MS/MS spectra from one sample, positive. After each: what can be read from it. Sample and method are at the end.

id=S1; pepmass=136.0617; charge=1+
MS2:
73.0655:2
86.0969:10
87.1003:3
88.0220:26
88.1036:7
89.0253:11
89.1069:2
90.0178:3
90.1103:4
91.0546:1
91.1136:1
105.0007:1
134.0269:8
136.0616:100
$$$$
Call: Tentative composition C5H6N5+. RT 259 s. Energy setting: 30.

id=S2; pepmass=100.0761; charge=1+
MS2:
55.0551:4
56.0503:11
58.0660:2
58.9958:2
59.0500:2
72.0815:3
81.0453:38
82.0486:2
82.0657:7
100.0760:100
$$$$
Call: C5H10NO+; most likely C5H9NO as [M+H]+. No structure assigned. RT 259 s. Energy setting: 30.

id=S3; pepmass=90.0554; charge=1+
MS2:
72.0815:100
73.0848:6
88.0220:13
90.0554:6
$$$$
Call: Tentative composition C3H8NO2+. Some main peaks are unassigned, so the spectrum may be mixed. RT 259 s. Energy setting: 30.

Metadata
Organism or sample type: Mus musculus gut microbiota
MS platform: Thermo Q Exactive Orbitrap
Time: 24 h
Material: culture medium of fecal microbiota
Treatment: 13C-cellulose
Dose: 4 g/L
Method: HILIC positive mode
Sample: matrix: Media
Study: Analysis of metabolites in gut microbioal culture media and microbial cells
